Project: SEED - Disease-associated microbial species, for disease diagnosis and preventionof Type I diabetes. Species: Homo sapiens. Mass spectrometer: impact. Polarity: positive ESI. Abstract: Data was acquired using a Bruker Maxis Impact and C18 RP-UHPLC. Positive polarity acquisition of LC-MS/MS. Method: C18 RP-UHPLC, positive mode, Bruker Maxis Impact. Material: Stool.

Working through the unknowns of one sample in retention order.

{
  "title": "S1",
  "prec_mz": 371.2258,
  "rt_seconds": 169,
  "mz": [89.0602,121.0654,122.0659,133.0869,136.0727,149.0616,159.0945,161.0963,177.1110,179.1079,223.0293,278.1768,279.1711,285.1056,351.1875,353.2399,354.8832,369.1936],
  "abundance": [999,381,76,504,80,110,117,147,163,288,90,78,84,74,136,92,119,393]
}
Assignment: [M+H]+ of C16H34O9; best candidate, uncertain: Octaethylene glycol, OCCOCCOCCOCCOCCOCCOCCOCCO. A better scan would help confirm this.
Possible structures for C16H34O9 [M+H]+ (probability): Octaethylene glycol, OCCOCCOCCOCCOCCOCCOCCOCCO: 64%; something else: 36%
Annotated peaks: 179.1079 = C11H15O2+; 177.1110 = C8H17O4+; 161.0963 = C11H13O+; 149.0616 = C9H9O2+; 133.0869 = C6H13O3+; 121.0654 = C8H9O+; 89.0602 = C4H9O2+

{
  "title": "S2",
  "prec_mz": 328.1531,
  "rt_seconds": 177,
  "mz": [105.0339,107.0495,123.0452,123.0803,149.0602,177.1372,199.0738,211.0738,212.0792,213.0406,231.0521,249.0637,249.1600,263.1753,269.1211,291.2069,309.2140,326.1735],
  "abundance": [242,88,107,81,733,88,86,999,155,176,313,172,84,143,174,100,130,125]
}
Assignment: Composition C19H22NO4+; not identified further. A better scan would help confirm this.
Annotated peaks: 269.1211 = C17H17O3+ (loss of C2H5NO); 149.0602 = C9H9O2+; 123.0803 = C8H11O+; 123.0452 = C7H7O2+; 107.0495 = C7H7O+; 105.0339 = C7H5O+

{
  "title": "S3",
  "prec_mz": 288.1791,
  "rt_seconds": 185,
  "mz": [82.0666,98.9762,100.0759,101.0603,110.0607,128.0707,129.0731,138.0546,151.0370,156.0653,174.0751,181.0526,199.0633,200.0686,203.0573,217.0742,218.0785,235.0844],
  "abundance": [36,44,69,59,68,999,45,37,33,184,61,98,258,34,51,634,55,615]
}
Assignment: Likely formula C14H25NO5 ([M+H]+, ion C14H26NO5+). Some main peaks are unassigned, so the spectrum may be mixed.

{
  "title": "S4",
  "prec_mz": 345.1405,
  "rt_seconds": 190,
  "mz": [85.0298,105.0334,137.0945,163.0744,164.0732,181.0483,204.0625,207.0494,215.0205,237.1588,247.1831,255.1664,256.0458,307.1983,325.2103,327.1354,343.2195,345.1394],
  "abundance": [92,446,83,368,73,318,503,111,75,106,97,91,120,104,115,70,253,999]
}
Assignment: Fragments with one fitting formula: 85.0298 C4H5O2+. No confident formula. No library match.

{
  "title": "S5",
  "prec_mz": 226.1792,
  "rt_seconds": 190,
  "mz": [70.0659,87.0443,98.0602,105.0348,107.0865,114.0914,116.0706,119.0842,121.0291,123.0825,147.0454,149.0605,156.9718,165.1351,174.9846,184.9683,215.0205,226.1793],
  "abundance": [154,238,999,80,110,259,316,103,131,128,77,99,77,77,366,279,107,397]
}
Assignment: Likely formula C13H23NO2 ([M+H]+, ion C13H24NO2+).
Annotated peaks: 226.1793 = C13H24NO2+ (precursor); 123.0825 = C8H11O+; 116.0706 = C5H10NO2+; 114.0914 = C6H12NO+; 107.0865 = C8H11+; 105.0348 = C7H5O+; 98.0602 = C5H8NO+; 87.0443 = C4H7O2+; 70.0659 = C4H8N+

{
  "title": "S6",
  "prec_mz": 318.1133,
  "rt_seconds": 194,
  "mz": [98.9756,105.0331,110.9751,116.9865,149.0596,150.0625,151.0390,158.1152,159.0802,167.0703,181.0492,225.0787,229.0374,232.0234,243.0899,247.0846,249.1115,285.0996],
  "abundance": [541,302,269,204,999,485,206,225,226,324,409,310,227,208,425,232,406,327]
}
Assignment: Likely calcium adduct ion: CaC16H22O4+.

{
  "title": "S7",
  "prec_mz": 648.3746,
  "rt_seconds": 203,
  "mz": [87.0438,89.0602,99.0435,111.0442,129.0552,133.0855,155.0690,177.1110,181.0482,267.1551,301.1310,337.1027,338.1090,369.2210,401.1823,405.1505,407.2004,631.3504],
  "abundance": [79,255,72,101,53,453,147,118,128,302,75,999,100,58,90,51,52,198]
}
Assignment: Tentative composition C28H58NO15+. A better scan would help confirm this.

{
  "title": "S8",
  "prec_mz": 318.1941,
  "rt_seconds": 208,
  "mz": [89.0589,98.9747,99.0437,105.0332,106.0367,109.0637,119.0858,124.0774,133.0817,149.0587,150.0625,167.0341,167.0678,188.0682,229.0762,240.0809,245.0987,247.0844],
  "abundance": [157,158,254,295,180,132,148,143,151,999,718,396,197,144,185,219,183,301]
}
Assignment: Fragments with one fitting formula: 89.0589 C4H9O2+. No confident formula. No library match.

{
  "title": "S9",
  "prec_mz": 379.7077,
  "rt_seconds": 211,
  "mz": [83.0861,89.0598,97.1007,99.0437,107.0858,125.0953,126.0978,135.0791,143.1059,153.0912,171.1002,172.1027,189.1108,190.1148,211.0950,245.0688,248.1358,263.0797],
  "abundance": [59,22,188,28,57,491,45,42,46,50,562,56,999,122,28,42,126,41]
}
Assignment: Fragments with one fitting formula: 97.1007 C7H13+, 83.0861 C6H11+. No confident formula. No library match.

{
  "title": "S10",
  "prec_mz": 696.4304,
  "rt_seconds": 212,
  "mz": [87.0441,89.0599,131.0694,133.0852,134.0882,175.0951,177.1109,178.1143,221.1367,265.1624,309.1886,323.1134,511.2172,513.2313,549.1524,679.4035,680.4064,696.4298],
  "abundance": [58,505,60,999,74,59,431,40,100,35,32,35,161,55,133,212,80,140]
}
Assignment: [M+NH4]+ of C30H62O16; a weak lead is HO-PEG15-OH, OCCOCCOCCOCCOCCOCCOCCOCCOCCOCCOCCOCCOCCOCCOCCO or something close to it. A better scan would help confirm this.
Possible structures for C30H62O16 [M+NH4]+ (probability): HO-PEG15-OH, OCCOCCOCCOCCOCCOCCOCCOCCOCCOCCOCCOCCOCCOCCOCCO: 31%; something else: 69%
Annotated peaks: 133.0852 = C6H13O3+; 131.0694 = C6H11O3+; 89.0599 = C4H9O2+; 87.0441 = C4H7O2+

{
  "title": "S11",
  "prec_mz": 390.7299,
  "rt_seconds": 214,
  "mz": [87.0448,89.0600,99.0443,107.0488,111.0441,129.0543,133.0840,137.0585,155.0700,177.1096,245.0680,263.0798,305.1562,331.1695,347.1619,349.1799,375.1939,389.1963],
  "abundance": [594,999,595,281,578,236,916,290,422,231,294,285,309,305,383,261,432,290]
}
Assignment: Fragments with one fitting formula: 89.0600 C4H9O2+, 87.0448 C4H7O2+. No confident formula. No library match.

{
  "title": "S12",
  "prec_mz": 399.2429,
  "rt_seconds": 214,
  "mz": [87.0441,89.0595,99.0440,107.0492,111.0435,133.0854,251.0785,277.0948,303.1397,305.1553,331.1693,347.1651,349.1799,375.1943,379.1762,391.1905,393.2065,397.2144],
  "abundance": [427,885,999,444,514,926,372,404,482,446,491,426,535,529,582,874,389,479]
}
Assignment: Fragments with one fitting formula: 89.0595 C4H9O2+, 87.0441 C4H7O2+. No confident formula. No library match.

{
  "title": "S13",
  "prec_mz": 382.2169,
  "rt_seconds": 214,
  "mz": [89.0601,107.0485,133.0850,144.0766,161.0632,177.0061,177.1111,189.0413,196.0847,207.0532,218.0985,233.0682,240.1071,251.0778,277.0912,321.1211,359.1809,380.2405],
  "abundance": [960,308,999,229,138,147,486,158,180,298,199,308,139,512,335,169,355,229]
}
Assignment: Tentative composition C18H33NNaO6+. Another ion of the same compound would help confirm this.
Annotated peaks: 218.0985 = C7H17NNaO5+; 196.0847 = C6H14NO6+; 189.0413 = C7H9O6+; 177.1111 = C8H17O4+; 133.0850 = C6H13O3+; 89.0601 = C4H9O2+

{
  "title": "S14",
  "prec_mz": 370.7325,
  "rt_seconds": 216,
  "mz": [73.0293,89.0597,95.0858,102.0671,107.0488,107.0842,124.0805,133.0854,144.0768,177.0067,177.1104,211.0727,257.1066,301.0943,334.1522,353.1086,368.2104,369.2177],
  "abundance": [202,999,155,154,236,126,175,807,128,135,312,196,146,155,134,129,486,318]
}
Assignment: Fragments with one fitting formula: 89.0597 C4H9O2+, 73.0293 C3H5O2+. No confident formula. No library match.

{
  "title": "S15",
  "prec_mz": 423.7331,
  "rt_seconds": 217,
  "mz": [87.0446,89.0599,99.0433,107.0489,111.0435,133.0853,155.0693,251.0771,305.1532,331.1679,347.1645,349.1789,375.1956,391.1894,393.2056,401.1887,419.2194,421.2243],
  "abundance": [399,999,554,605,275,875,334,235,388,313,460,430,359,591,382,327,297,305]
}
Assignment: Fragments with one fitting formula: 89.0599 C4H9O2+, 87.0446 C4H7O2+. No confident formula. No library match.

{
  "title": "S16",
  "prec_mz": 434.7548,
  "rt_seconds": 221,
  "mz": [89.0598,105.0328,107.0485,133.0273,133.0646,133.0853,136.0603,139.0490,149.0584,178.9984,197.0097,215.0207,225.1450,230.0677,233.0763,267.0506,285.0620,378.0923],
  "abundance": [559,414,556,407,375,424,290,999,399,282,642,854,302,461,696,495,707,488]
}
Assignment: Fragments with one fitting formula: 89.0598 C4H9O2+. No confident formula. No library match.

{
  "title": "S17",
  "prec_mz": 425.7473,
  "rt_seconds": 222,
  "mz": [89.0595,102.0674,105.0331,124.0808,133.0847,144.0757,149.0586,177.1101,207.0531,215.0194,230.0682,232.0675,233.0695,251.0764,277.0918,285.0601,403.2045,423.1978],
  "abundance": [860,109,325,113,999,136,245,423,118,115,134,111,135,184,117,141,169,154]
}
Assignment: Fragments with one fitting formula: 144.0757 C5H10N3O2+, 89.0595 C4H9O2+. No confident formula. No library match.

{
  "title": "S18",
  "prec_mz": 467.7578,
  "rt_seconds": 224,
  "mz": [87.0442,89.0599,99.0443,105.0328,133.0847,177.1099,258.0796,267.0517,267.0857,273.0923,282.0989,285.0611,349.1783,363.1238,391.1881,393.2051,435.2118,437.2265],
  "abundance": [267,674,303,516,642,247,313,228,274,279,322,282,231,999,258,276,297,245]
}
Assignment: Fragments with one fitting formula: 89.0599 C4H9O2+, 87.0442 C4H7O2+. No confident formula. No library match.

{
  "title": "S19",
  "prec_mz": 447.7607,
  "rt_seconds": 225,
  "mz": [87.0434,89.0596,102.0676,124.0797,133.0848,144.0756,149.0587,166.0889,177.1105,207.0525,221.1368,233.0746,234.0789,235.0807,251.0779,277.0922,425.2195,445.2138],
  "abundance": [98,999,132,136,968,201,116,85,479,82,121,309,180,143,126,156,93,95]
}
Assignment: Fragments with one fitting formula: 144.0756 C5H10N3O2+, 89.0596 C4H9O2+, 87.0434 C4H7O2+. No confident formula. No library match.

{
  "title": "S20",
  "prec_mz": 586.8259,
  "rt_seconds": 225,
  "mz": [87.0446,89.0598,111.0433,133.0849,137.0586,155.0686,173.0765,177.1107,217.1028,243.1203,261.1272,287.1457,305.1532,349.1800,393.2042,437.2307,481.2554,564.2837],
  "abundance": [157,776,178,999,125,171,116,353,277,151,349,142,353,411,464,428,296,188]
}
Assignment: Fragments with one fitting formula: 89.0598 C4H9O2+, 87.0446 C4H7O2+. No confident formula. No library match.

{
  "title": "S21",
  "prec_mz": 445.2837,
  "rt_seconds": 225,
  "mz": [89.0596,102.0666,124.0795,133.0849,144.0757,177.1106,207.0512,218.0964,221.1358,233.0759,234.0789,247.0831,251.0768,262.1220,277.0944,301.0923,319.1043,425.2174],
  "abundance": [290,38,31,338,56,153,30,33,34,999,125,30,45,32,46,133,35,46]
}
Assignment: Fragments with one fitting formula: 144.0757 C5H10N3O2+, 89.0596 C4H9O2+. No confident formula. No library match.

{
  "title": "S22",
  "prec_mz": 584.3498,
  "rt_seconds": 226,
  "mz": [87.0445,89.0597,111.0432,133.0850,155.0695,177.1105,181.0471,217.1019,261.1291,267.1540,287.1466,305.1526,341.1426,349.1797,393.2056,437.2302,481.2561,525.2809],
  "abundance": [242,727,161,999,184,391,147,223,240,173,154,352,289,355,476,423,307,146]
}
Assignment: Mass differences fit C3H9N to 525.2809. Fragments with one fitting formula: 89.0597 C4H9O2+, 87.0445 C4H7O2+. No confident formula. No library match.

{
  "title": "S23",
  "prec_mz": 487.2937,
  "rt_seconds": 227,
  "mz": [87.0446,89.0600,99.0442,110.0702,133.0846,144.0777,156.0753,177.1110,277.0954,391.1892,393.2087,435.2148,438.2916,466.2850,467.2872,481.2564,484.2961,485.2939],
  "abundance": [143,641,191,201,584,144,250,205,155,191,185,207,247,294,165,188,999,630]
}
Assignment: Mass differences fit HF to 467.2872. Fragments with one fitting formula: 89.0600 C4H9O2+, 87.0446 C4H7O2+. No confident formula. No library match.

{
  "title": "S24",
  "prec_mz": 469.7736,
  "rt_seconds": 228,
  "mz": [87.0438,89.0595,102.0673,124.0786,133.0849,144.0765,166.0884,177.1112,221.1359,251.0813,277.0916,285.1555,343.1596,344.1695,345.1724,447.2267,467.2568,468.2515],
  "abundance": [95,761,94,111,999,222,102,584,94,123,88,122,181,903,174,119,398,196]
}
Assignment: Fragments with one fitting formula: 89.0595 C4H9O2+, 87.0438 C4H7O2+. No confident formula. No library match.

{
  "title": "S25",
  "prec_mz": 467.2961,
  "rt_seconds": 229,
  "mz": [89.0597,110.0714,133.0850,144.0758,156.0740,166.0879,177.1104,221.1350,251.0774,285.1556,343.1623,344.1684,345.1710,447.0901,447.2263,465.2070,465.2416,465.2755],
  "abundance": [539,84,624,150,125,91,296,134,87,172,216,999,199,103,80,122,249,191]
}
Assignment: Fragments with one fitting formula: 144.0758 C5H10N3O2+, 89.0597 C4H9O2+. No confident formula. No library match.
